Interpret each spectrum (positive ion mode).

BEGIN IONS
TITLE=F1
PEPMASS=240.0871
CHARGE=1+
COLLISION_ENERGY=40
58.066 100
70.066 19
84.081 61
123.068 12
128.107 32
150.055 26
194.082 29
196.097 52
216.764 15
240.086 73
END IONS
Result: Mass differences fit CO2 to 196.097, CH2O2 to 194.082. Peaks explained: 196.097 C10H14NO3+, 194.082 C10H12NO3+, 150.055 C8H8NO2+, 84.081 C5H10N+, 70.066 C4H8N+, 58.066 C3H8N+. Ion formula probably C11H14NO5+. Eluted at 162 s.

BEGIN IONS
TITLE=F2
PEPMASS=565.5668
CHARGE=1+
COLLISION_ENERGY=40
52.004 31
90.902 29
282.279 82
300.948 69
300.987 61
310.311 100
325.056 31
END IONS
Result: Fragment formulas: 310.311 C20H40NO+, 282.279 C18H36NO+. Ion formula probably C36H73N2O2+. Some main peaks are unassigned, so the spectrum may be mixed. Eluted at 162 s.

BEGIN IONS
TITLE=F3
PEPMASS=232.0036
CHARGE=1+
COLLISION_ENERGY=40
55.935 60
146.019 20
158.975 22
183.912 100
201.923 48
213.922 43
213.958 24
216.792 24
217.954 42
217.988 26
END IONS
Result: Likely inorganic or metal-containing ion. The spectrum may be mixed. Eluted at 162 s.

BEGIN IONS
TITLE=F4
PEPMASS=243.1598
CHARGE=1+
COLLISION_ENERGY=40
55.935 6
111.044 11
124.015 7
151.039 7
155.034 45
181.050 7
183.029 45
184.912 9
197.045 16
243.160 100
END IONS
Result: Small ions: 111.044 C6H7O2+. Formula: undetermined. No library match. The spectrum may be mixed. Eluted at 162 s.

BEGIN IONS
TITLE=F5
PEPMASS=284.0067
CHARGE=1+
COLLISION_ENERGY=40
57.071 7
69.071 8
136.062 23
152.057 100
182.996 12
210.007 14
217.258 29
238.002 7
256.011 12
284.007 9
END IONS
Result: Small ions: 69.071 C5H9+. Formula: undetermined. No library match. The spectrum may be mixed. Eluted at 162 s.

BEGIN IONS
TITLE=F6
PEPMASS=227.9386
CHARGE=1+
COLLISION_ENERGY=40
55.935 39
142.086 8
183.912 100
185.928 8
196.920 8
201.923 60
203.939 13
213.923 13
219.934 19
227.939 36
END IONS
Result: Likely inorganic or metal-containing ion. Eluted at 163 s.

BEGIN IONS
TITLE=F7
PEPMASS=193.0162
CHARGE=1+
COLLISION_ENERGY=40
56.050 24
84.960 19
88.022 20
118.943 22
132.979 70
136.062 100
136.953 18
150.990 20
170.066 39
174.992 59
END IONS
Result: Likely inorganic or metal-containing ion. The spectrum may be mixed. Eluted at 163 s.

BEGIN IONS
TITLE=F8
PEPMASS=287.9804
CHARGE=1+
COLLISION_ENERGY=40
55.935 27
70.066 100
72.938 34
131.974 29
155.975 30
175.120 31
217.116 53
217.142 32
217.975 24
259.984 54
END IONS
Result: Likely inorganic or metal-containing ion. This scan alone may not settle the call. The spectrum may be mixed. Eluted at 163 s.

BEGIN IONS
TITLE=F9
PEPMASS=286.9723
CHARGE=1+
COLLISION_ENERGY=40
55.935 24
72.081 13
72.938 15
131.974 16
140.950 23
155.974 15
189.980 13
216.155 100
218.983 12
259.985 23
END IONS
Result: Likely inorganic or metal-containing ion. The spectrum may be mixed. Eluted at 163 s.

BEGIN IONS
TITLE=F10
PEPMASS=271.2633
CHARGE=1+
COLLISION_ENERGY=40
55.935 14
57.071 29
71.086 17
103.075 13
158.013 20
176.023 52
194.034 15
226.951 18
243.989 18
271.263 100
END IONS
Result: Peaks explained: 103.075 C5H11O2+, 71.086 C5H11+, 57.071 C4H9+. Ion C17H35O2+, likely [M+H]+ of C17H34O2; structure open. Some main peaks are unassigned, so the spectrum may be mixed. The spectrum may be mixed. Eluted at 164 s.

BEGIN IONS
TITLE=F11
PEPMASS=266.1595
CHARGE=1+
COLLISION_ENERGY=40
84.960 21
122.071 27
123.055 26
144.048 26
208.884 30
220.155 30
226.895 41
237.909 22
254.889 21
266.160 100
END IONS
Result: Mass differences fit CH2O2 to 220.155. Small ions: 123.055 C6H7N2O+, 122.071 C6H8N3+. Formula: undetermined. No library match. The spectrum may be mixed. Eluted at 164 s.

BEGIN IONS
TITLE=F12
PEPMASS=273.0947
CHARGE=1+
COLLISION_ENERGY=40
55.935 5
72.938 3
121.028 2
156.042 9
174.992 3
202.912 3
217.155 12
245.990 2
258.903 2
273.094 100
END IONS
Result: Likely inorganic or metal-containing ion. This scan alone may not settle the call. Eluted at 164 s.

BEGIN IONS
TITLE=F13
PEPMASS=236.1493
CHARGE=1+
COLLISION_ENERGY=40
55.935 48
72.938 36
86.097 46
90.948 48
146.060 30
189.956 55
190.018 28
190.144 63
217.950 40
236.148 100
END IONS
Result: Mass differences fit CH2O2 to 190.144. Small ions: 86.097 C5H12N+. Formula: undetermined. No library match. The spectrum may be mixed. Eluted at 165 s.

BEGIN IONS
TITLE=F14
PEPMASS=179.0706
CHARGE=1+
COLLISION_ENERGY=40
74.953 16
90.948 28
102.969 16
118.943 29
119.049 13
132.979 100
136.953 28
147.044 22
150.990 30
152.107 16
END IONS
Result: Formula: undetermined. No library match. The spectrum may be mixed. Eluted at 165 s.

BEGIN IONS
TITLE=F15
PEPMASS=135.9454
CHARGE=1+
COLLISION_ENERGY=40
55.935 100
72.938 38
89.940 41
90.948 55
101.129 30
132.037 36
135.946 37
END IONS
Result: Likely inorganic or metal-containing ion. The spectrum may be mixed. Eluted at 165 s.

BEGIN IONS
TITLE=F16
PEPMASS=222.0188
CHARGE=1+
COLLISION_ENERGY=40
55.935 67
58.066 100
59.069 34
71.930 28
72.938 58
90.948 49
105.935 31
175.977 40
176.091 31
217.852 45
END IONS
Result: Likely inorganic or metal-containing ion. The spectrum may be mixed. Eluted at 165 s.

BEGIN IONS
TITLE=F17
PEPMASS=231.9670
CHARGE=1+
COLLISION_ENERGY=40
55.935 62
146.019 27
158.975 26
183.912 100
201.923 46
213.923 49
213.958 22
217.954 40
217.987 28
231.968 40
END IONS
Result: Likely inorganic or metal-containing ion. The spectrum may be mixed. Eluted at 165 s.

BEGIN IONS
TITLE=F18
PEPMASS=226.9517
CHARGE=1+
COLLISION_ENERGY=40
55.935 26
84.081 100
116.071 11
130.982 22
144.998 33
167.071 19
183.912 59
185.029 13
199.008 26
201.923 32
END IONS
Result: Likely inorganic or metal-containing ion. The spectrum may be mixed. Eluted at 166 s.

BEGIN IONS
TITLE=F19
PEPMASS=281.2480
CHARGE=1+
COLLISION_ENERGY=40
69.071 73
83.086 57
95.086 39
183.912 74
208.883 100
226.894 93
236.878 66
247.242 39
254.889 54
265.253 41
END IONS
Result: Small ions: 95.086 C7H11+, 83.086 C6H11+, 69.071 C5H9+. Formula: undetermined. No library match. The spectrum may be mixed. Eluted at 166 s.

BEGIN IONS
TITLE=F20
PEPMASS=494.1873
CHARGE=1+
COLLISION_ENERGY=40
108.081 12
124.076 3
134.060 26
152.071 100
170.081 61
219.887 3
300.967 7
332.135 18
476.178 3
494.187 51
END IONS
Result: Mass differences fit C6H10O5 to 332.135, C12H20O10 to 170.081. Assigned ions: 170.081 C8H12NO3+, 152.071 C8H10NO2+. Ion formula probably C20H32NO13+. Eluted at 166 s.

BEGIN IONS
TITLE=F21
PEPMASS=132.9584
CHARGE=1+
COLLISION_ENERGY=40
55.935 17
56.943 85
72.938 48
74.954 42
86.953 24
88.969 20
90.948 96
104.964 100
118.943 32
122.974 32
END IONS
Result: Likely inorganic or metal-containing ion. Eluted at 166 s.

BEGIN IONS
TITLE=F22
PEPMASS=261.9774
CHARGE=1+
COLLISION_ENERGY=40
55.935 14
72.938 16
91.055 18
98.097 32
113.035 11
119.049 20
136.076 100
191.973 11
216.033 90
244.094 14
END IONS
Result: Likely inorganic or metal-containing ion. This scan alone may not settle the call. The spectrum may be mixed. Eluted at 166 s.

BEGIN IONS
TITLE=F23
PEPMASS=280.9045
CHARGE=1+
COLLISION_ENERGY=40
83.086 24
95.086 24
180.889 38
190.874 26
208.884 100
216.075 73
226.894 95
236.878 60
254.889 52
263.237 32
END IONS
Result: Likely inorganic or metal-containing ion. The spectrum may be mixed. Eluted at 166 s.

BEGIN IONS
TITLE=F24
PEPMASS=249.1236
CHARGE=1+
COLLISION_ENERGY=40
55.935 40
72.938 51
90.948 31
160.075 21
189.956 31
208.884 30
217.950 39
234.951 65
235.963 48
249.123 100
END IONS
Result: Likely inorganic or metal-containing ion. This scan alone may not settle the call. The spectrum may be mixed. Eluted at 167 s.

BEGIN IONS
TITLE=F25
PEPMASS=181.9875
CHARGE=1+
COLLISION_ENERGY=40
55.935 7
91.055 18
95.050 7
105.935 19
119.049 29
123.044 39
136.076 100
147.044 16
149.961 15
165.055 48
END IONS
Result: Likely inorganic or metal-containing ion. This scan alone may not settle the call. The spectrum may be mixed. Eluted at 167 s.

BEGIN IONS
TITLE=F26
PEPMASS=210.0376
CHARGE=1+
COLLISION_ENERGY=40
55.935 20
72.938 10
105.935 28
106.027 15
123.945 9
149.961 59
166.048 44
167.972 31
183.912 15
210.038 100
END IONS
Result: Likely inorganic or metal-containing ion. Eluted at 167 s.

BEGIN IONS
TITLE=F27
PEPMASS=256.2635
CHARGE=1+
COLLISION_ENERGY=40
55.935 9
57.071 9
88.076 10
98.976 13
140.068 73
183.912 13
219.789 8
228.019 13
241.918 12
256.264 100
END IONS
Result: Fragment formulas: 88.076 C4H10NO+, 57.071 C4H9+. Ion C16H34NO+, likely [M+H]+ of C16H33NO; structure open. Some main peaks are unassigned, so the spectrum may be mixed. The spectrum may be mixed. Eluted at 167 s.

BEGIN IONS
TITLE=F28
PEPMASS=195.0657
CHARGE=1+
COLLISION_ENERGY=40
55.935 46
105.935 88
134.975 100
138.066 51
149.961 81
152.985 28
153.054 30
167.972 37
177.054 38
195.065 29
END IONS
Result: Ion formula probably C10H11O4+. This ion alone may not settle the call. Some main peaks are unassigned, so the spectrum may be mixed. The spectrum may be mixed. Eluted at 167 s.

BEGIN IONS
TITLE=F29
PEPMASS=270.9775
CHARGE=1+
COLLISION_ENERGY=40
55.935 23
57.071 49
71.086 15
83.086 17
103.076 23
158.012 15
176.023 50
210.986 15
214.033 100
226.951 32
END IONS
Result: Small ions: 57.071 C4H9+. Formula: undetermined. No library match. The spectrum may be mixed. Eluted at 167 s.

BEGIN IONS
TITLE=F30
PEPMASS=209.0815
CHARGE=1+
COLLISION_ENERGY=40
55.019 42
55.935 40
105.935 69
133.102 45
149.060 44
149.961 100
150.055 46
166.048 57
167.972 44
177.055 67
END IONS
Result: Mass differences fit CH4O to 177.055. Small ions: 133.102 C10H13+, 55.019 C3H3O+. Formula: undetermined. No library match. The spectrum may be mixed. Eluted at 168 s.

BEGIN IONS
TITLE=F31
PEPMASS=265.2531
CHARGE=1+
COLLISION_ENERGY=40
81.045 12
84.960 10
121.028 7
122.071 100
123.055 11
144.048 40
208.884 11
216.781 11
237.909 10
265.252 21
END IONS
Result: Formula: undetermined. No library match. The spectrum may be mixed. Eluted at 168 s.

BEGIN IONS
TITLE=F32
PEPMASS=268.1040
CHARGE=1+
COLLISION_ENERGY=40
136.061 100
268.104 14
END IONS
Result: Mass differences fit C5H8O4 to 136.061. [M+H]+ of C10H13N5O4, probably Adenosine, Nc1ncnc2c1ncn2C1OC(CO)C(O)C1O. Eluted at 168 s.
Candidates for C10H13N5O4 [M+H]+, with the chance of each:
Adenosine, Nc1ncnc2c1ncn2C1OC(CO)C(O)C1O 75%
not listed 25%

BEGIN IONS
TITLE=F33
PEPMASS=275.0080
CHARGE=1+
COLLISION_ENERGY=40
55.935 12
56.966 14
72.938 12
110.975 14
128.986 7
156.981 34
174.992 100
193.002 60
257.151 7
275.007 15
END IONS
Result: Likely metal adduct ion. The spectrum may be mixed. Eluted at 168 s.

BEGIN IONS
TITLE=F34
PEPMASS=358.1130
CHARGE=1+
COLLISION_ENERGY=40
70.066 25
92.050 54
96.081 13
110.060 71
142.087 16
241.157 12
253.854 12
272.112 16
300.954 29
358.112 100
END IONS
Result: Assigned ions: 110.060 C6H8NO+, 92.050 C6H6N+. [M+H]+ of C15H19NO9; a weak lead is Nc1ccc(OC2OC(COC(=O)CC(=O)O)C(O)C(O)C2O)cc1 or something close to it. Eluted at 168 s.
Candidates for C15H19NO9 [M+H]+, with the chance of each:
Nc1ccc(OC2OC(COC(=O)CC(=O)O)C(O)C(O)C2O)cc1 56%
not listed 44%

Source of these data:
Organism: Triticum aestivum
Mass spectrometer: Thermo Q Exactive HF-X Orbitrap
Extract: 80% methanol
Strain: Zhoumai 22
Method: positive polarity, C18
Material: grain
Sample: sample source: wheat grains; cultivar: ZM22
Project: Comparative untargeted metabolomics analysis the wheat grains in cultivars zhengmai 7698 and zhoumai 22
